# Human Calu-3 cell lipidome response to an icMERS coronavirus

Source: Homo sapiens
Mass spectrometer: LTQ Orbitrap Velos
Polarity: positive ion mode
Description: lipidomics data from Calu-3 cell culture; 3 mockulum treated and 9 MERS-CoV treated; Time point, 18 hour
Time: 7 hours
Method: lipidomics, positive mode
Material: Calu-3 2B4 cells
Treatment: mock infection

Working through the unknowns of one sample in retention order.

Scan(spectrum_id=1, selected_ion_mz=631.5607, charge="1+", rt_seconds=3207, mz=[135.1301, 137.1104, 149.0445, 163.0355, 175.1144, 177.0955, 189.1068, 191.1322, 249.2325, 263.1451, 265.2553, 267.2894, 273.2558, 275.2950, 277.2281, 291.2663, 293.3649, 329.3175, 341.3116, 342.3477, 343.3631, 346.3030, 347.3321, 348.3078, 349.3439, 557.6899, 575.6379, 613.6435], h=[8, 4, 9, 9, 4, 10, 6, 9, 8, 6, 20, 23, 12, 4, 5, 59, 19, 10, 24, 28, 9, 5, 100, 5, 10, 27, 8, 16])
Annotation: Best ion formula, uncertain: C41H75O4+.

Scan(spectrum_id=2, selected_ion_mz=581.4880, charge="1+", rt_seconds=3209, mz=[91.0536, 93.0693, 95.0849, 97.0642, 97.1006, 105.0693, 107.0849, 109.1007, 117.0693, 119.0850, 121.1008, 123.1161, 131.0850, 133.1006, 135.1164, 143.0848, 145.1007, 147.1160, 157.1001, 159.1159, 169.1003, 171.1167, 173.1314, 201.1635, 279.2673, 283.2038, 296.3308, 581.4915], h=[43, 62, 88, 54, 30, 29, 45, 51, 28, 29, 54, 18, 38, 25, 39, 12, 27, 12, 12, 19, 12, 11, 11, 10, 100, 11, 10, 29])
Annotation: Best ion formula, uncertain: C39H65O3+.
Fragment ions: 581.4915 C39H65O3+ precursor; 283.2038 C20H27O+; 279.2673 C19H35O+; 201.1635 C15H21+; 173.1314 C13H17+; 171.1167 C13H15+; 169.1003 C13H13+; 159.1159 C12H15+; 157.1001 C12H13+; 147.1160 C11H15+; 145.1007 C11H13+; 143.0848 C11H11+; 135.1164 C10H15+; 133.1006 C10H13+; 131.0850 C10H11+; 123.1161 C9H15+; 121.1008 C9H13+; 119.0850 C9H11+; 117.0693 C9H9+; 109.1007 C8H13+; 107.0849 C8H11+; 105.0693 C8H9+; 97.1006 C7H13+; 97.0642 C6H9O+; 95.0849 C7H11+; 93.0693 C7H9+; 91.0536 C7H7+

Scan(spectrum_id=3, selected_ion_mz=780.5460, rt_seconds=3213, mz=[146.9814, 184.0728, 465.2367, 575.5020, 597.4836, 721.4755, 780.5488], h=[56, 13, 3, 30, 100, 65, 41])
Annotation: Ion C42H80NNaO8P+, likely [M+Na]+ of C42H80NO8P; structure open.
Fragment ions: 780.5488 C42H80NNaO8P+ precursor; 721.4755 C39H71NaO8P+ (C3H9N lost); 575.5020 C37H67O4+; 146.9814 C2H5NaO4P+

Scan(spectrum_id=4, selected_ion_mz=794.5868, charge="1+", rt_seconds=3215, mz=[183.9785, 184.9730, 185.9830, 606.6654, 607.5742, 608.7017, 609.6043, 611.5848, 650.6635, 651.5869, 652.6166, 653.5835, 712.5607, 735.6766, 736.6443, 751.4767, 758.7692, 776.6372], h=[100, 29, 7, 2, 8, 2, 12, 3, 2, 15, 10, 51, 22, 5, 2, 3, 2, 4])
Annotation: Best ion formula, uncertain: C42H85NO10P+. This scan alone may not settle the call.
Fragment ions: 712.5607 C41H79NO6P+ (CH6O4 lost)

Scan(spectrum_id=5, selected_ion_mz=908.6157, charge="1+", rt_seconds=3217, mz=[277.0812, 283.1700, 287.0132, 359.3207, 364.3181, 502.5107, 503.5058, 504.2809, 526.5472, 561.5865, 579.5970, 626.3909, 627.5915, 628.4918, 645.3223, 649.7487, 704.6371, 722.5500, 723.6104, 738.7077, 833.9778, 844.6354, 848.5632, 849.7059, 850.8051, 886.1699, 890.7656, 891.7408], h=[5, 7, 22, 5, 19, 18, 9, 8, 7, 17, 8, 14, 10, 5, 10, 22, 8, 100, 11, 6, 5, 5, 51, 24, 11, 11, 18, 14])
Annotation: Best ion formula, uncertain: C47H91NO13P+.

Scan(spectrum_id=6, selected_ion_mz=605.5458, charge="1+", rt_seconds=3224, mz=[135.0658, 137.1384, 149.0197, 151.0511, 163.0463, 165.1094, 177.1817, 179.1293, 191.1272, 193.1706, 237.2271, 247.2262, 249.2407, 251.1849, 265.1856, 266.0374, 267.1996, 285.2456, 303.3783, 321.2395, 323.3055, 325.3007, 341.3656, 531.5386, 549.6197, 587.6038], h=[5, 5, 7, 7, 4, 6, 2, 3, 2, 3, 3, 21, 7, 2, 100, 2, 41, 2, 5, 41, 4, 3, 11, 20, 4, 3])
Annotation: The ion is C39H73O4+. This scan alone may not settle the call.

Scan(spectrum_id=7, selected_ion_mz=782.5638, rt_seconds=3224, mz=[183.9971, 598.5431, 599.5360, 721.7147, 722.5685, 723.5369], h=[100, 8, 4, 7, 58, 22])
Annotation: Best ion formula, uncertain: C44H81NO8P+. Much of the strong signal is not assigned to this ion.

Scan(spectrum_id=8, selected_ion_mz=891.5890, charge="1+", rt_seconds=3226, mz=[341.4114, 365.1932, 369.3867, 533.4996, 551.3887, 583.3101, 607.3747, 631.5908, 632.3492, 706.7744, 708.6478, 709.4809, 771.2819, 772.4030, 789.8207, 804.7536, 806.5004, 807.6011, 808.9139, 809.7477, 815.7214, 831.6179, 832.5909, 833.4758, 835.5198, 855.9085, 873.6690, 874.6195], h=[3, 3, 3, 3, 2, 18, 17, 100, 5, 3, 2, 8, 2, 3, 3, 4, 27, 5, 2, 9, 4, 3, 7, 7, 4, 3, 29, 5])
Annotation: A weak lead: PI 38:2, C47H87O13P, [M+H]+. This ion alone may not settle the call.

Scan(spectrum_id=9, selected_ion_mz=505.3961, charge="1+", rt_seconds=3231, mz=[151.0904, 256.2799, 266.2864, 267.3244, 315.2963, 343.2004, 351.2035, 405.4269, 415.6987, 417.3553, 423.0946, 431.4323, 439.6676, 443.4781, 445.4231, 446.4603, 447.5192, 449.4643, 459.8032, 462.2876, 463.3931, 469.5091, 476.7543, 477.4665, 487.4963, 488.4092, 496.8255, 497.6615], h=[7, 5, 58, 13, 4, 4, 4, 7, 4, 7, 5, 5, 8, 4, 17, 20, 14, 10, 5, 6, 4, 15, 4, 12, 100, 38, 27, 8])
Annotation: Best ion formula, uncertain: C30H53N2O4+. This scan alone may not settle the call.

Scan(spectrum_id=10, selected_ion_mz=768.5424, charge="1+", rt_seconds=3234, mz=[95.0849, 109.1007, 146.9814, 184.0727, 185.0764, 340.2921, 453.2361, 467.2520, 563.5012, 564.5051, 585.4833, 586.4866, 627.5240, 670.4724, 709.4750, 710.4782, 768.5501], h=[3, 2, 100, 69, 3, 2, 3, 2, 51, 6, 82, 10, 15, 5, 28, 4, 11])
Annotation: Best ion formula, uncertain: C41H80NNaO8P+. Class: Glycerophospholipids.
Fragment ions: 768.5501 C41H80NNaO8P+ precursor; 709.4750 C38H71NaO8P+ (C3H9N lost); 146.9814 C2H5NaO4P+

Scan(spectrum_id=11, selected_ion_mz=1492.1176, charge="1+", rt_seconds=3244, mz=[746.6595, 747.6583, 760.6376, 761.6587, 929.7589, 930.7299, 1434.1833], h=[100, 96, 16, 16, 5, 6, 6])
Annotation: Best ion formula, uncertain: C82H161N2O16P2+. This ion alone may not settle the call. Much of the strong signal is not assigned to this ion.

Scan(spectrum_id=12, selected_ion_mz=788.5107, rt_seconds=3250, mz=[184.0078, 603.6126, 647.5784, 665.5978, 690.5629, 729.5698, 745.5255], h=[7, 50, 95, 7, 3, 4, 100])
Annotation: Best ion formula, uncertain: C43H76NNaO8P+. This scan alone may not settle the call. Much of the strong signal is not assigned to this ion.

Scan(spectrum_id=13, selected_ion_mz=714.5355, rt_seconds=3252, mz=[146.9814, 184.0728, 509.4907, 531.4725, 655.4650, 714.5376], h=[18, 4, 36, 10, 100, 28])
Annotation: Probably PC O-30:0, C38H78NO7P, as [M+Na]+.
Fragment ions: 714.5376 C38H78NNaO7P+ precursor; 655.4650 C35H69NaO7P+ (C3H9N lost); 531.4725 C33H64NaO3+; 509.4907 C33H65O3+; 146.9814 C2H5NaO4P+

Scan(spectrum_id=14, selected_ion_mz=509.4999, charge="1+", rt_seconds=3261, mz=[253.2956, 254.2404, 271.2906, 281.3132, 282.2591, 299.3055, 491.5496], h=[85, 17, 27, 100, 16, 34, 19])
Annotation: The ion is C32H65N2O2+. This scan alone may not settle the call. Much of the strong signal is not assigned to this ion.

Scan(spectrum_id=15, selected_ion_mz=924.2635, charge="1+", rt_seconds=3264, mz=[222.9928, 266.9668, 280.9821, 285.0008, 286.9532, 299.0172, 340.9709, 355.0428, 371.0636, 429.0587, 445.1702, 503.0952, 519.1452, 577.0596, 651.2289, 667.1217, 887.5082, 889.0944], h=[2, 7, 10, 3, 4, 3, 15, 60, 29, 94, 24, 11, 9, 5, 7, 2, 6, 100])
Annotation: Likely siloxane background ion. This scan alone may not settle the call.

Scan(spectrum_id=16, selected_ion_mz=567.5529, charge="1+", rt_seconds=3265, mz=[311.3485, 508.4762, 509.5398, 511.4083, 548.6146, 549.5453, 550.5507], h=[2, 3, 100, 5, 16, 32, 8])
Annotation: Likely inorganic or metal-containing ion. This scan alone may not settle the call.

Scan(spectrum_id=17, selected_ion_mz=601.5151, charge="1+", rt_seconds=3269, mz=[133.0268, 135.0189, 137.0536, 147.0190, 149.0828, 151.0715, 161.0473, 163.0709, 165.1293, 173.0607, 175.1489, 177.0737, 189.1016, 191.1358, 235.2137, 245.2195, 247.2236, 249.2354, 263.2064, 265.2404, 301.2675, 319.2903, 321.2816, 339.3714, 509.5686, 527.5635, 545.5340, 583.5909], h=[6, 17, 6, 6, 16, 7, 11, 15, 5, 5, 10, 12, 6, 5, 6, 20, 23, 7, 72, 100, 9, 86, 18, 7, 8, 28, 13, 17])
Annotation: Best ion formula, uncertain: C39H69O4+. Much of the strong signal is not assigned to this ion.

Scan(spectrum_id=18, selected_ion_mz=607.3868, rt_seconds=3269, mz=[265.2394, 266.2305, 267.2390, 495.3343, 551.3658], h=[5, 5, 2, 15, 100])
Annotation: Best ion formula, uncertain: C38H56O4P+. This scan alone may not settle the call.

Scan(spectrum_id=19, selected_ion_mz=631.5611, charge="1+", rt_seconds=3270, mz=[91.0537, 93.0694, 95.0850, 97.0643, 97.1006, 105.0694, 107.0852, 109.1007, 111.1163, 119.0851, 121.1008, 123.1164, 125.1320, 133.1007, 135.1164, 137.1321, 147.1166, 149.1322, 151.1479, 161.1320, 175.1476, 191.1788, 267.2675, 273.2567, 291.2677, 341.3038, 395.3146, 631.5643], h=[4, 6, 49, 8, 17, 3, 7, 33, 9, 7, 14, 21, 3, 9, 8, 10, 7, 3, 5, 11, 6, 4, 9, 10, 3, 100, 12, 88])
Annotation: Ion C41H75O4+, likely [M+H-H2O]+ of C41H76O5; structure open.
Fragment ions: 631.5643 C41H75O4+ precursor; 395.3146 C24H43O4+; 341.3038 C21H41O3+; 273.2567 C20H33+; 267.2675 C18H35O+; 175.1476 C13H19+; 161.1320 C12H17+; 151.1479 C11H19+; 147.1166 C11H15+; 137.1321 C10H17+; 135.1164 C10H15+; 133.1007 C10H13+; 123.1164 C9H15+; 121.1008 C9H13+; 119.0851 C9H11+; 111.1163 C8H15+; 109.1007 C8H13+; 107.0852 C8H11+; 97.1006 C7H13+; 97.0643 C6H9O+; 95.0850 C7H11+; 93.0694 C7H9+; 91.0537 C7H7+
